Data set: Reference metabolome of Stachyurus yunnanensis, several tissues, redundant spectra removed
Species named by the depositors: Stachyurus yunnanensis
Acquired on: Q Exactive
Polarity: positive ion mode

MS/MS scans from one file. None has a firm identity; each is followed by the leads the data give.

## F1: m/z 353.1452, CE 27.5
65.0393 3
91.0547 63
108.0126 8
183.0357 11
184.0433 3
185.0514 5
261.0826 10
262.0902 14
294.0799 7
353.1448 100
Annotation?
Benzyltriphenylphosphonium, c1ccc(C[P+](c2ccccc2)(c2ccccc2)c2ccccc2)cc1; C25H22P, [M]+. No standard was run.

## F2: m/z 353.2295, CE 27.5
65.0393 1 C5H5+
69.9602 1
69.9635 2
91.0547 25 C7H7+
108.0126 3
183.0358 4
185.0515 2
261.0830 3
262.0907 5
294.0801 3
353.2290 100 C18H34NaO5+ precursor
Identity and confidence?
Ion formula probably C18H34NaO5+. The call may need more than this one scan.

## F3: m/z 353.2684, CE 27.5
55.0550 19 C4H7+
67.0549 100 C5H7+
69.0706 17 C5H9+
79.0548 53 C6H7+
81.0705 90 C6H9+
91.0546 25 C7H7+
93.0703 67 C7H9+
95.0860 78 C7H11+
105.0703 15 C8H9+
107.0858 40 C8H11+
109.1015 26 C8H13+
119.0860 15 C9H11+
121.1013 28 C9H13+
131.0852 23 C10H11+
135.1166 22 C10H15+
147.1167 14 C11H15+
149.1325 17 C11H17+
159.1167 15 C12H15+
163.1480 17 C12H19+
173.1324 18 C13H17+
243.2101 31 C18H27+
261.2211 81 C18H29O+
Identity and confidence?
A weak lead: MG 18:3, C21H36O4, [M+H]+.

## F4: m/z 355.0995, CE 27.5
136.0757 1
164.0705 2
177.0159 2 C7H6NaO4+
182.0805 3
185.0417 3 C6H10NaO5+
192.0390 14 C8H9NaO4+•
193.0471 8 C8H10NaO4+
324.0811 3 C13H17NaO8+•
325.0901 1 C13H18NaO8+
355.0995 100 C14H20NaO9+ precursor
Which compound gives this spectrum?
Tentatively Leonuriside A, COc1cc(O)cc(OC)c1OC1OC(CO)C(O)C(O)C1O or a related isomer (C14H20O9, [M+Na]+).
Structure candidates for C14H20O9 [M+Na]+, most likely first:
Leonuriside A, COc1cc(O)cc(OC)c1OC1OC(CO)C(O)C(O)C1O 32%
Koaburaside, COc1cc(OC2OC(CO)C(O)C(O)C2O)cc(OC)c1O 16%
something else 52%

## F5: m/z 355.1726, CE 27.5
81.0340 1 C5H5O+
81.0704 1 C6H9+
91.0546 1 C7H7+
93.0704 1 C7H9+
95.0862 1 C7H11+
105.0703 1 C8H9+
107.0494 1 C7H7O+
107.0860 1 C8H11+
119.0857 2 C9H11+
121.1013 1 C9H13+
131.0500 1 C9H7O+
137.0598 1 C8H9O2+
165.0910 1 C10H13O2+
167.0708 1 C9H11O3+
175.0753 1 C11H11O2+
201.0366 1 C6H10NaO6+
203.0527 1 C6H12NaO6+
235.0753 1
252.0772 1
295.0981 1
323.0911 1
355.1724 100 C16H28NaO7+ precursor
Which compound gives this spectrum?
Ion formula probably C16H28NaO7+.
Structure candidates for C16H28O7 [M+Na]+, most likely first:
CC12CCC(O)(CC1OC1OC(CO)C(O)C(O)C1O)C2(C)C 26%
2,6-Fenchanediol 2-O-b-glucoside, CC1(C)C2CC(O)C(C)(C2)C1OC1OC(CO)C(O)C(O)C1O 12%
CC1(C)OC2(C)CCC1CC2OC1OC(CO)C(O)C(O)C1O 8%
something else 54%

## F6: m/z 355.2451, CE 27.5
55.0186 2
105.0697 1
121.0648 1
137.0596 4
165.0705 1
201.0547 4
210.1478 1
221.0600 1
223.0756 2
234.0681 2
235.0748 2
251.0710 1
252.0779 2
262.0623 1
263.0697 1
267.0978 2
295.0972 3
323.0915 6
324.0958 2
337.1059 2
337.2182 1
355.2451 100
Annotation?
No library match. No formula scored well. Fragments with one fitting formula: 121.0648 C8H9O+, 105.0697 C8H9+, 55.0186 C3H3O+.

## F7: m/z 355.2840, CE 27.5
55.0550 38 C4H7+
57.0707 15 C4H9+
67.0549 68 C5H7+
69.0705 42 C5H9+
79.0548 29 C6H7+
81.0705 100 C6H9+
83.0861 29 C6H11+
91.0545 20 C7H7+
93.0703 24 C7H9+
95.0860 75 C7H11+
97.1017 20 C7H13+
105.0703 13 C8H9+
107.0856 19 C8H11+
109.1014 37 C8H13+
119.0857 15 C9H11+
121.1012 31 C9H13+
123.1169 23 C9H15+
133.1011 16 C10H13+
161.1322 13 C12H17+
245.2260 38 C18H29+
263.2365 41 C18H31O+
337.2740 25 C21H37O3+
Identity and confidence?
The ion is C21H39O4+.

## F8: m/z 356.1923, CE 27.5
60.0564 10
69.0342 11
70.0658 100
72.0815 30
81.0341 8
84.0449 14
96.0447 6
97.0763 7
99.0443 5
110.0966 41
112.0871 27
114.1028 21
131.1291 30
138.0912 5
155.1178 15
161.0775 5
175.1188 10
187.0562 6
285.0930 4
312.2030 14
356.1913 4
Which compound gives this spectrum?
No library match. Candidate ion formulas, none certain: C15H26N5O5+ (score 0.15, explains 91%). Mass differences fit CO2 to 312.2030. Fragments with one fitting formula: 155.1178 C8H15N2O+, 131.1291 C5H15N4+, 114.1028 C5H12N3+, 112.0871 C5H10N3+, 110.0966 C7H12N+, 99.0443 C5H7O2+, 97.0763 C5H9N2+, 96.0447 C5H6NO+, 84.0449 C4H6NO+, 81.0341 C5H5O+, 72.0815 C4H10N+, 70.0658 C4H8N+, 69.0342 C4H5O+.

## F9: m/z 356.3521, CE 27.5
55.0551 11 C4H7+
57.0707 2 C4H9+
58.0658 1 C3H8N+
69.0706 9 C5H9+
70.0658 16 C4H8N+
83.0861 5 C6H11+
88.0762 20 C4H10NO+
97.1015 2 C7H13+
102.0918 5 C5H12NO+
106.0865 9 C4H12NO2+
338.3412 6 C22H44NO+
356.3518 100 C22H46NO2+ precursor
Identity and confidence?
[M+H]+ of C22H45NO2; probably n-oleyldiethanolamine, CCCCCCCCC=CCCCCCCCCN(CCO)CCO or a near isomer.
Structure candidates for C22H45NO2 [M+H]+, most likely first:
n-oleyldiethanolamine, CCCCCCCCC=CCCCCCCCCN(CCO)CCO 72%
something else 28%

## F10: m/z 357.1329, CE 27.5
89.0390 6 C7H5+
103.0545 56 C8H7+
117.0336 18 C8H5O+
131.0491 100 C9H7O+
145.0282 40 C9H5O2+
149.0596 5 C9H9O2+
163.0751 31 C10H11O2+
177.0544 59 C10H9O3+
357.1329 16 C20H21O6+ precursor
Identity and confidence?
[M+H]+ of C20H20O6; best candidate, uncertain: COc1cc(C=CCOC(=O)C=Cc2ccc(O)c(OC)c2)ccc1O. Likely class: Cinnamic acids and derivatives.
Structure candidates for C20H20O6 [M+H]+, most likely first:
COc1cc(C=CCOC(=O)C=Cc2ccc(O)c(OC)c2)ccc1O 69%
something else 31%

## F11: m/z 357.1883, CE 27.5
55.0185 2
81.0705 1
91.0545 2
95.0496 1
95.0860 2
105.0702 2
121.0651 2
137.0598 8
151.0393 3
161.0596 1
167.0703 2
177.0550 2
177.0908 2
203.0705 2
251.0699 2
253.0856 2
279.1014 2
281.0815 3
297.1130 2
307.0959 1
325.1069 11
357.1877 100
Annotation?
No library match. No formula scored well. Fragments with one fitting formula: 121.0651 C8H9O+, 105.0702 C8H9+, 95.0860 C7H11+, 95.0496 C6H7O+, 91.0545 C7H7+, 81.0705 C6H9+, 55.0185 C3H3O+.

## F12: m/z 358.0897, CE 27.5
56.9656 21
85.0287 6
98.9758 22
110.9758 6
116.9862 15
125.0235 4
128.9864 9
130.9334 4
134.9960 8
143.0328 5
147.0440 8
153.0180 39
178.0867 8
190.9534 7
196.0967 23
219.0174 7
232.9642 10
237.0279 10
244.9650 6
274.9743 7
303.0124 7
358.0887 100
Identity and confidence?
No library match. No formula scored well. Fragments with one fitting formula: 125.0235 C6H5O3+, 85.0287 C4H5O2+.

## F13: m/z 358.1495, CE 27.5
56.9655 5
98.9757 10
116.9860 7
123.0680 13 C7H9NO+•
132.0808 8 C9H10N+
134.0600 6 C8H8NO+
136.0755 4 C8H10NO+
147.0676 6
148.0755 23 C9H10NO+
150.0913 11 C9H12NO+
152.0706 10 C8H10NO2+
153.0182 13 C7H5O4+
160.0756 17 C10H10NO+
178.0861 54 C10H12NO2+
190.9537 5
196.0967 100 C10H14NO3+
232.9637 9
248.9598 5
250.9743 5
274.9709 5
315.9896 4
358.1492 90 C16H24NO8+ precursor
Best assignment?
Ion C16H24NO8+, likely [M+H]+ of C16H23NO8; structure open.

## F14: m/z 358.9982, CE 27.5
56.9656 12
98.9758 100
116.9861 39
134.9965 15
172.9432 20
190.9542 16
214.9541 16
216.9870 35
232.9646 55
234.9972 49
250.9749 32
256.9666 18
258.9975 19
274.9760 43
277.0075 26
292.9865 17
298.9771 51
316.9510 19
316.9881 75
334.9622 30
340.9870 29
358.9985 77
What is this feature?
Likely inorganic or metal-containing ion.

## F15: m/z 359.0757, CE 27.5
213.0544 3 C13H9O3+
227.0342 3 C13H7O4+
241.0131 2
245.0443 2 C13H9O5+
255.0288 2
257.0435 4
269.0079 3
270.0160 4
273.0386 4
283.0240 2
284.0314 2
285.0392 10 C15H9O6+
286.0103 9
299.0541 4
301.0342 8 C15H9O7+
313.0339 11 C16H9O7+
315.0497 3 C16H11O7+
328.0573 17 C17H12O7+•
329.0288 18 C16H9O8+
343.0457 5 C17H11O8+
344.0523 29 C17H12O8+•
359.0758 100 C18H15O8+ precursor
Identity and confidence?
Tentatively COc1cc2c(=O)oc3c(OC)c(OC)cc4c(=O)oc(c1OC)c2c34 or a related isomer (C18H14O8, [M+H]+).
Structure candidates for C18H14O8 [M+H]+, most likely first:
COc1cc2c(=O)oc3c(OC)c(OC)cc4c(=O)oc(c1OC)c2c34 14%
something else 86%

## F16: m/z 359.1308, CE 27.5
67.0549 3 C5H7+
81.0706 5 C6H9+
85.0286 2 C4H5O2+
91.0547 3 C7H7+
93.0702 3 C7H9+
95.0493 2 C6H7O+
95.0859 4 C7H11+
105.0702 3 C8H9+
107.0857 2 C8H11+
109.0285 2 C6H5O2+
109.0649 4 C7H9O+
119.0856 2 C9H11+
131.0855 2 C10H11+
137.0593 3 C8H9O2+
145.1014 3 C11H13+
173.0959 3 C12H13O+
231.1376 5
249.1481 7
273.1301 2 C11H22NaO6+
315.1409 18 C13H24NaO7+
341.2098 3
359.1305 100 C14H24NaO9+ precursor
Identity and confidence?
Ion C14H24NaO9+, likely [M+Na]+ of C14H24O9; structure open.

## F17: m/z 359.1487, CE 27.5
91.0547 27 C7H7+
103.0546 13 C8H7+
105.0701 12 C8H9+
107.0495 10 C7H7O+
109.0652 8 C7H9O+
119.0492 22 C8H7O+
121.0648 7 C8H9O+
122.0359 9
131.0494 12 C9H7O+
133.0650 8 C9H9O+
137.0596 100 C8H9O2+
147.0438 14 C9H7O2+
149.0599 13 C9H9O2+
151.0752 13 C9H11O2+
161.0596 24 C10H9O2+
162.0672 7
175.0752 17 C11H11O2+
179.0701 9 C10H11O3+
187.0752 18 C12H11O2+
193.0852 8 C11H13O3+
205.0862 10 C12H13O3+
309.1110 7
What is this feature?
[M+H-H2O]+ of C20H24O7; best candidate, uncertain: COc1cc(C(O)C(CO)Oc2ccc(C=CCO)cc2OC)ccc1O.
Structure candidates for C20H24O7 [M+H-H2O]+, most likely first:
COc1cc(C(O)C(CO)Oc2ccc(C=CCO)cc2OC)ccc1O 58%
something else 42%

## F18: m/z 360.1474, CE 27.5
86.0970 16 C5H12N+
103.0546 5 C8H7+
128.0620 4
131.0493 10 C9H7O+
143.0856 7 C11H11+
175.0753 16 C11H11O2+
177.0909 100 C11H13O2+
178.0943 4
221.1171 12 C13H17O3+
253.0894 4 C13H17O3S+
342.1364 7 C16H24NO5S+
Which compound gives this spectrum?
Ion formula probably C16H26NO6S+.
Structure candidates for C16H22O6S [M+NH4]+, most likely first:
COC(=O)C(c1ccc(C2COC(C)(C)OC2)cc1)S(C)(=O)=O 10%
something else 90%

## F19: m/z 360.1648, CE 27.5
81.0341 4 C5H5O+
85.0288 5 C4H5O2+
86.0969 16
103.0545 41 C8H7+
131.0492 100 C9H7O+
143.0853 4 C11H11+
151.0755 5 C9H11O2+
163.0752 39 C10H11O2+
175.0752 10 C11H11O2+
177.0910 57 C11H13O2+
221.1169 6 C13H17O3+
342.1357 6
Annotation?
Tentatively coniferin, COc1cc(C=CCO)ccc1OC1OC(CO)C(O)C(O)C1O or a related isomer (C16H22O8, [M+NH4]+).
Structure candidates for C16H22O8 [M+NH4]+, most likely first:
coniferin, COc1cc(C=CCO)ccc1OC1OC(CO)C(O)C(O)C1O 57%
COc1cc(C=CCOC2OC(CO)C(O)C(O)C2O)ccc1O 13%
COc1cc(C=CCC(O)C(O)C(O)C(O)C(O)C=O)ccc1O 5%
something else 25%

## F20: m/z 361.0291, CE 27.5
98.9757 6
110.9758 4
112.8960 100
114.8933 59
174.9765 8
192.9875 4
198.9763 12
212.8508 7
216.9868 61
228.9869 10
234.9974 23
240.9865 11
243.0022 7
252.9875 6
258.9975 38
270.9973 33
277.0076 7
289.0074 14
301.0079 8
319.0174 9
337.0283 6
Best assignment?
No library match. No formula scored well. Mass differences fit C5H8O4 to 228.9869, C6H10O5 to 198.9763.

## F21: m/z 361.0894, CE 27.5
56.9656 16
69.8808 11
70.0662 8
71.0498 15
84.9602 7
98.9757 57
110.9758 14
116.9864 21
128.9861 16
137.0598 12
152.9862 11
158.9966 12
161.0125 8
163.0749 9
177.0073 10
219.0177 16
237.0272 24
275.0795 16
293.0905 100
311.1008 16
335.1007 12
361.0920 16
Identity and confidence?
Probably not a sample metabolite as such: calcium adduct ion, CaC10H22N2O8Na+.

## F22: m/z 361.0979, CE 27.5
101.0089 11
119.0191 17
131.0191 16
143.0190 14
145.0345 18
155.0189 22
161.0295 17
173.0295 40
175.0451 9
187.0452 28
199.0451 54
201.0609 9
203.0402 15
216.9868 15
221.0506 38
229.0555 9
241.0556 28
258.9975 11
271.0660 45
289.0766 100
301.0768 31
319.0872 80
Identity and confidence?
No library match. No formula scored well. Mass differences fit C2H2O to 319.0872, C2H4O2 to 301.0768, C6H10O5 to 199.0451.
